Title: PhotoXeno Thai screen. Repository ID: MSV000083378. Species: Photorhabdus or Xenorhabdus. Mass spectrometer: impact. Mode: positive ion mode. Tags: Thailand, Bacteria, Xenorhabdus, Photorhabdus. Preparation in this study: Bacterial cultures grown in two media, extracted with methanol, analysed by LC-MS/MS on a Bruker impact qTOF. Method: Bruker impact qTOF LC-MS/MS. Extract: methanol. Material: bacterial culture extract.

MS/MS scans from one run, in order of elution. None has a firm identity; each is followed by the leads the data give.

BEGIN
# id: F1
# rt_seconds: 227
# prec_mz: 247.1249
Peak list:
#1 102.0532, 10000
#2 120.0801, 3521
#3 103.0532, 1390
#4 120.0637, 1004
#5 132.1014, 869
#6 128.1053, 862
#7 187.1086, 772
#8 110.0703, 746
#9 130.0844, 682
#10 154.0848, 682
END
Small ions: 120.0637 C4H10NO3+, 102.0532 C4H8NO2+. Tentative formulas, best first: C10H19N2O5+, score 0.10.

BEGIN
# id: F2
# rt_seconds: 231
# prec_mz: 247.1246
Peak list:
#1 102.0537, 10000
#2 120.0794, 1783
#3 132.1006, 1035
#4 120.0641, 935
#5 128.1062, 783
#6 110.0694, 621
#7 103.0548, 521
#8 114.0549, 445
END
Small ions: 120.0641 C4H10NO3+, 102.0537 C4H8NO2+. Tentative formulas, best first: C10H19N2O5+, score 0.11.

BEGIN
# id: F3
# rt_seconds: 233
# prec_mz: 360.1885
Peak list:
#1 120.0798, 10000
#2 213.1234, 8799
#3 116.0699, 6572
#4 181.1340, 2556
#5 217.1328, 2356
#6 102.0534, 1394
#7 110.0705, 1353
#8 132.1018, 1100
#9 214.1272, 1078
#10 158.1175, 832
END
Likely Phe-Pro-Pro, NC(Cc1ccccc1)C(=O)N1CCCC1C(=O)N1CCCC1C(=O)O or a close isomer (C19H25N3O4, [M+H]+). Likely class: Polypeptides. (p = 0.72).
Peaks: 102.0534 = C4H8NO2+; 110.0705 = C5H8N3+; 116.0699 = C5H10NO2+; 120.0798 = C8H10N+; 132.1018 = C6H14NO2+; 158.1175 = C8H16NO2+; 181.1340 = C10H17N2O+; 213.1234 = C10H17N2O3+; 217.1328 = C13H17N2O+
Structure candidates for C19H25N3O4 [M+H]+, most likely first: 0.72 Phe-Pro-Pro, NC(Cc1ccccc1)C(=O)N1CCCC1C(=O)N1CCCC1C(=O)O; 0.28 not listed

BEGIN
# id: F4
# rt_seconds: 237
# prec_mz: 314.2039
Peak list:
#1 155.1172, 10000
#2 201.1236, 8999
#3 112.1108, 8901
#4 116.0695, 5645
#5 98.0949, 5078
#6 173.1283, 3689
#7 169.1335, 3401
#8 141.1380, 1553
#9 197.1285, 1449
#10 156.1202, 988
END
Ion formula C15H28N3O4+; adduct and structure open. A better scan would help confirm this. (p = 0.96).
Peaks: 98.0949 = C6H12N+; 112.1108 = C7H14N+; 116.0695 = C5H10NO2+; 141.1380 = C8H17N2+; 155.1172 = C8H15N2O+; 169.1335 = C9H17N2O+; 173.1283 = C8H17N2O2+; 197.1285 = C10H17N2O2+; 201.1236 = C9H17N2O3+

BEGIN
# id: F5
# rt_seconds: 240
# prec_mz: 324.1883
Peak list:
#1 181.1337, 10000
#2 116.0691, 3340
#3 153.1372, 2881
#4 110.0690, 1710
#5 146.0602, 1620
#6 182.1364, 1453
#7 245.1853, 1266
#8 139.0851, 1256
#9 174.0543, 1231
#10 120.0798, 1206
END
Small ions: 116.0691 C5H10NO2+. Tentative formulas, best first: C16H26N3O4+, score 0.09.

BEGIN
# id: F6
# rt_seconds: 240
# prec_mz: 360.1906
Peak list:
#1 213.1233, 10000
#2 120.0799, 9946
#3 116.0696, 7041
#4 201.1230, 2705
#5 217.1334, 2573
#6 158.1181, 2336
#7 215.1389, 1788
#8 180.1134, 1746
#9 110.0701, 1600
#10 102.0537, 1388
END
C19H26N3O4+; most likely C19H25N3O4 as [M+H]+. No structure assigned. A better scan would help confirm this. (p = 0.75).
Peaks: 102.0537 = C4H8NO2+; 110.0701 = C5H8N3+; 116.0696 = C5H10NO2+; 120.0799 = C8H10N+; 158.1181 = C8H16NO2+; 201.1230 = C9H17N2O3+; 213.1233 = C10H17N2O3+; 215.1389 = C10H19N2O3+; 217.1334 = C13H17N2O+
Structure candidates for C19H25N3O4 [M+H]+, most likely first: 0.32 Pro-Phe-Pro, O=C(NC(Cc1ccccc1)C(=O)N1CCCC1C(=O)O)C1CCCN1; 0.68 not listed

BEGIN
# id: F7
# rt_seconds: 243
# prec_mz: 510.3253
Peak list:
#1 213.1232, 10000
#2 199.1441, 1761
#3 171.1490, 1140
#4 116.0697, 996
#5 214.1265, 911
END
Likely CC(C)C(N)C(=O)NC(C(=O)NC(C(=O)N1CCCC1C(=O)N1CCCC1C(=O)O)C(C)C)C(C)C or a close isomer (C25H43N5O6, [M+H]+). (p = 0.78).
Peaks: 116.0697 = C5H10NO2+; 171.1490 = C9H19N2O+; 199.1441 = C10H19N2O2+; 213.1232 = C10H17N2O3+
Structure candidates for C25H43N5O6 [M+H]+, most likely first: 0.78 CC(C)C(N)C(=O)NC(C(=O)NC(C(=O)N1CCCC1C(=O)N1CCCC1C(=O)O)C(C)C)C(C)C; 0.22 not listed

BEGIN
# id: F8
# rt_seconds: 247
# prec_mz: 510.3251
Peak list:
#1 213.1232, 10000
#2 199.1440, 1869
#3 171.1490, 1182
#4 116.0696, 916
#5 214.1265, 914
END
Likely CC(C)C(N)C(=O)NC(C(=O)NC(C(=O)N1CCCC1C(=O)N1CCCC1C(=O)O)C(C)C)C(C)C or a close isomer (C25H43N5O6, [M+H]+). (p = 0.78).
Peaks: 116.0696 = C5H10NO2+; 171.1490 = C9H19N2O+; 199.1440 = C10H19N2O2+; 213.1232 = C10H17N2O3+
Structure candidates for C25H43N5O6 [M+H]+, most likely first: 0.78 CC(C)C(N)C(=O)NC(C(=O)NC(C(=O)N1CCCC1C(=O)N1CCCC1C(=O)O)C(C)C)C(C)C; 0.22 not listed

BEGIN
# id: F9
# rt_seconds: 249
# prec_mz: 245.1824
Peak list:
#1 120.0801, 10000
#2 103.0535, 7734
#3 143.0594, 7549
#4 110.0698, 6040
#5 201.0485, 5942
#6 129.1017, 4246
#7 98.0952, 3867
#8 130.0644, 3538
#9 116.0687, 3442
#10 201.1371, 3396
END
Tentative composition C12H25N2O3+. Possibly formed in the source.

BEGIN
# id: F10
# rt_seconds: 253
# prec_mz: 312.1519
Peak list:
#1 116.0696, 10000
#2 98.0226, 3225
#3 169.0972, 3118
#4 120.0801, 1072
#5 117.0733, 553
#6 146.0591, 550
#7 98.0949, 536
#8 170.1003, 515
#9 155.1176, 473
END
C14H22N3O5+; most likely C14H21N3O5 as [M+H]+. No structure assigned. (p = 0.74).
Peaks: 98.0226 = C4H4NO2+; 98.0949 = C6H12N+; 116.0696 = C5H10NO2+; 120.0801 = C8H10N+; 146.0591 = C9H8NO+; 155.1176 = C8H15N2O+; 169.0972 = C8H13N2O2+

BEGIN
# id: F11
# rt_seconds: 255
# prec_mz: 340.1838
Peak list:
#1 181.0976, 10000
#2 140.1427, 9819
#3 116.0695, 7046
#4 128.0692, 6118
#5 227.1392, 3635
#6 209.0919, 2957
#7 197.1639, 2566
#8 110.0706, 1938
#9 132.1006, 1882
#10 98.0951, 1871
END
Small ions: 140.1427 C9H18N+, 116.0695 C5H10NO2+, 98.0951 C6H12N+. Tentative formulas, best first: C16H26N3O5+, score 0.18.

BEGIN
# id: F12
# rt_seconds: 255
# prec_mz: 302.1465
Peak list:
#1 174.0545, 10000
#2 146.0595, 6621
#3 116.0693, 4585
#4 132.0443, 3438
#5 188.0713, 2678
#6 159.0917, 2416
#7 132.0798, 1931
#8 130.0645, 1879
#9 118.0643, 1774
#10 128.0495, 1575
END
Tentatively trp-pro, NC(Cc1c[nH]c2ccccc12)C(=O)N1CCCC1C(=O)O or a related isomer (C16H19N3O3, [M+H]+). A better scan would help confirm this. (p = 0.60).
Peaks: 116.0693 = C5H10NO2+; 118.0643 = C8H8N+; 128.0495 = C9H6N+; 130.0645 = C9H8N+; 132.0443 = C8H6NO+; 132.0798 = C9H10N+; 146.0595 = C9H8NO+; 159.0917 = C10H11N2+; 174.0545 = C10H8NO2+; 188.0713 = C11H10NO2+
Structure candidates for C16H19N3O3 [M+H]+, most likely first: 0.60 trp-pro, NC(Cc1c[nH]c2ccccc12)C(=O)N1CCCC1C(=O)O; 0.40 not listed

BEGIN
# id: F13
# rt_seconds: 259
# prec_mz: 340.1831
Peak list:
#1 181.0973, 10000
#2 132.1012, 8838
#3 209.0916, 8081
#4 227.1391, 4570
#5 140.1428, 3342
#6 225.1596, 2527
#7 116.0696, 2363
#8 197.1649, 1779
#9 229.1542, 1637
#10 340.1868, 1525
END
Tentative composition C16H26N3O5+. A better scan would help confirm this. (p = 0.68).
Peaks: 116.0696 = C5H10NO2+; 132.1012 = C6H14NO2+; 140.1428 = C9H18N+; 181.0973 = C9H13N2O2+; 197.1649 = C11H21N2O+; 209.0916 = C10H13N2O3+; 225.1596 = C12H21N2O2+; 227.1391 = C11H19N2O3+; 229.1542 = C11H21N2O3+; 340.1868 = C16H26N3O5+ (precursor)

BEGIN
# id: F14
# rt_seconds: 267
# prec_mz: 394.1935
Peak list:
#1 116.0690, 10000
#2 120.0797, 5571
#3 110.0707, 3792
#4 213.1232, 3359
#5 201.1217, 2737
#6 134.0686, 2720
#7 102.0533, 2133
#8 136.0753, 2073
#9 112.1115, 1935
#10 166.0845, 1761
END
C19H28N3O6+; most likely C19H27N3O6 as [M+H]+. No structure assigned. A better scan would help confirm this. (p = 0.70).
Peaks: 102.0533 = C4H8NO2+; 110.0707 = C5H8N3+; 112.1115 = C7H14N+; 116.0690 = C5H10NO2+; 120.0797 = C8H10N+; 136.0753 = C8H10NO+; 166.0845 = C9H12NO2+; 201.1217 = C9H17N2O3+; 213.1232 = C10H17N2O3+

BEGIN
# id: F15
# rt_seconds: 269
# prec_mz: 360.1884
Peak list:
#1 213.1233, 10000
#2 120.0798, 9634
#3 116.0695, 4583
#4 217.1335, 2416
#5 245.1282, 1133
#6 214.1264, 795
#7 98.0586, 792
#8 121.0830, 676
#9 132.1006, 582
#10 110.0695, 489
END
Likely Phe-Pro-Pro, NC(Cc1ccccc1)C(=O)N1CCCC1C(=O)N1CCCC1C(=O)O or a close isomer (C19H25N3O4, [M+H]+). (p = 0.76).
Peaks: 98.0586 = C5H8NO+; 110.0695 = C5H8N3+; 116.0695 = C5H10NO2+; 120.0798 = C8H10N+; 132.1006 = C6H14NO2+; 213.1233 = C10H17N2O3+; 217.1335 = C13H17N2O+; 245.1282 = C14H17N2O2+
Structure candidates for C19H25N3O4 [M+H]+, most likely first: 0.76 Phe-Pro-Pro, NC(Cc1ccccc1)C(=O)N1CCCC1C(=O)N1CCCC1C(=O)O; 0.24 not listed
